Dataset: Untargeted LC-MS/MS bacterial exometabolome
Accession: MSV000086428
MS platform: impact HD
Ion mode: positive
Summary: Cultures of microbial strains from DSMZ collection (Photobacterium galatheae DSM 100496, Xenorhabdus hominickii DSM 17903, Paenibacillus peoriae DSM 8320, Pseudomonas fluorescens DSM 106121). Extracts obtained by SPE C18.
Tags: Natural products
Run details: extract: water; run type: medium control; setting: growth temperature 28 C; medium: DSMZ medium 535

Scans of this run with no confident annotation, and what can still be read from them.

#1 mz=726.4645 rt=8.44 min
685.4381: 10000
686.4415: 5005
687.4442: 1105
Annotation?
Formula candidates: C35H68NO14+ (score 0.10, explains 95%).

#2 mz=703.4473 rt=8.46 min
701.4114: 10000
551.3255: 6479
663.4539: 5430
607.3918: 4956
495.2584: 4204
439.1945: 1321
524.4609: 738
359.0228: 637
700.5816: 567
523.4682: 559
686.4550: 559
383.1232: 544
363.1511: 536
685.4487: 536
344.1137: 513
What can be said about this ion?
Ion formula probably C42H65NaO5P+.

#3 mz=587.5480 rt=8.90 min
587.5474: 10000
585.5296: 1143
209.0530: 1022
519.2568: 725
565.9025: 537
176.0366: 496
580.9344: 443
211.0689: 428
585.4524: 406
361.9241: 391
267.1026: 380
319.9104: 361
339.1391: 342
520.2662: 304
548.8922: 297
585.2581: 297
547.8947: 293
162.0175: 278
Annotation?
Likely inorganic or metal-containing ion. A better scan would help confirm this.

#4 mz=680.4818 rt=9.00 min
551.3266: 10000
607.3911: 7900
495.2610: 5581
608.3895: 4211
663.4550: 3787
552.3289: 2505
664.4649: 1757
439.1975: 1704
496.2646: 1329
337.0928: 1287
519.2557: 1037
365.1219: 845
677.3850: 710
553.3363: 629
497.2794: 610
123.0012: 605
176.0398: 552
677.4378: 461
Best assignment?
Ion formula probably C42H67NO4P+. Likely class: Organic phosphoric acids and derivatives.
Assigned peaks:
  m/z 497.2794 C30H42O4P+
  m/z 551.3266 C34H48O4P+
  m/z 607.3911 C38H56O4P+ loss of C4H11N
  m/z 608.3895 C37H55NO4P+ loss of C5H12
  m/z 663.4550 C42H64O4P+ loss of NH3

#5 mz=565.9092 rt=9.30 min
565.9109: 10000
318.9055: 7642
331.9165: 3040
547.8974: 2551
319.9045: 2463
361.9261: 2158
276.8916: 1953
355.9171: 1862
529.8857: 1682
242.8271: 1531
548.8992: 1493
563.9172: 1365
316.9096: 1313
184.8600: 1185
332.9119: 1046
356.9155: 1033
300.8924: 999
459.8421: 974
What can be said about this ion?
Likely inorganic or metal-containing ion.

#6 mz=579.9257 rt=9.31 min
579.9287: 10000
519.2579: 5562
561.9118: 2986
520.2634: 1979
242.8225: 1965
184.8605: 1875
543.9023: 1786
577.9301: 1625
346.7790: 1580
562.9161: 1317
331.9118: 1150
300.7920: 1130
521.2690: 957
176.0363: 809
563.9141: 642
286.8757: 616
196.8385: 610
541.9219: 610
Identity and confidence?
Likely inorganic or metal-containing ion.

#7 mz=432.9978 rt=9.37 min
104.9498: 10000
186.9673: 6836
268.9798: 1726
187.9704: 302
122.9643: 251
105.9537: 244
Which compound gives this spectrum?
Likely inorganic or metal-containing ion.

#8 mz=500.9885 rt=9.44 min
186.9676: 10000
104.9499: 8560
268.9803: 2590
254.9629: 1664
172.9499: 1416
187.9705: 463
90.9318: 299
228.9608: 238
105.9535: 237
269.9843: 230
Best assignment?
Likely inorganic or metal-containing ion.

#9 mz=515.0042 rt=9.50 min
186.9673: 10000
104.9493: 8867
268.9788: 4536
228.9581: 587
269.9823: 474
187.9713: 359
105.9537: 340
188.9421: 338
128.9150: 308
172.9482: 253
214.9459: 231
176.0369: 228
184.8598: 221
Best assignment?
Likely inorganic or metal-containing ion.

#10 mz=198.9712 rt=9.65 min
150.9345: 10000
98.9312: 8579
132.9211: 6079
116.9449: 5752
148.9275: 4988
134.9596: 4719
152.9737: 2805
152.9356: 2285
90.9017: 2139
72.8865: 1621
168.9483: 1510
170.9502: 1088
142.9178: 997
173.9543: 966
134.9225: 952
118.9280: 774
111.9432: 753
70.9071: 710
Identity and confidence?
Likely inorganic or metal-containing ion.

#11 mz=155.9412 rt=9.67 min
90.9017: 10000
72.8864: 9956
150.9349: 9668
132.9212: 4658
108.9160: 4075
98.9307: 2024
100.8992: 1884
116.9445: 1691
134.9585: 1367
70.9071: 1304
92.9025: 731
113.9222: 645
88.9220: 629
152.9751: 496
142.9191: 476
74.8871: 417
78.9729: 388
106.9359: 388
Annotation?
Likely inorganic or metal-containing ion.

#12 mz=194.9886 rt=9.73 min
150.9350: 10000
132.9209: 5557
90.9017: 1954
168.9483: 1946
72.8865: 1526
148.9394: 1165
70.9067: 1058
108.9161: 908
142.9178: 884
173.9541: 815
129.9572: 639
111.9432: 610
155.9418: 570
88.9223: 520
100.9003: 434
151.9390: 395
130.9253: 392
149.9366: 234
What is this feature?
Likely inorganic or metal-containing ion.

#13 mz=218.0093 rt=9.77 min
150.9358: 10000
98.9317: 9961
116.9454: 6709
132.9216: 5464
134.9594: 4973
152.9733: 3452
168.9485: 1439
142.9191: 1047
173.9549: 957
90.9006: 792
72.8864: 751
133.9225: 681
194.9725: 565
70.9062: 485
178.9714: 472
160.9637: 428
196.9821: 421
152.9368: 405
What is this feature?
Likely inorganic or metal-containing ion.

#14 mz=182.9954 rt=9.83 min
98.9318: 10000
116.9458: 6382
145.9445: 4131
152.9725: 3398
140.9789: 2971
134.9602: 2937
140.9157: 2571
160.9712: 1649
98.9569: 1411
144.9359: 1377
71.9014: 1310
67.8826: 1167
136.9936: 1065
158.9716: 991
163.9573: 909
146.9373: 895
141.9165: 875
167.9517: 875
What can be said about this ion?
Likely inorganic or metal-containing ion.

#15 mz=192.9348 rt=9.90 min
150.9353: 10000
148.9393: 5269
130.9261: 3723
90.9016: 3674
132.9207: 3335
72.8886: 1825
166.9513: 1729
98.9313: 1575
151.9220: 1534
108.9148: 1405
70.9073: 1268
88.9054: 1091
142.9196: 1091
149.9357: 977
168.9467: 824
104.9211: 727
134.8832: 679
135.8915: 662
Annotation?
Likely inorganic or metal-containing ion.
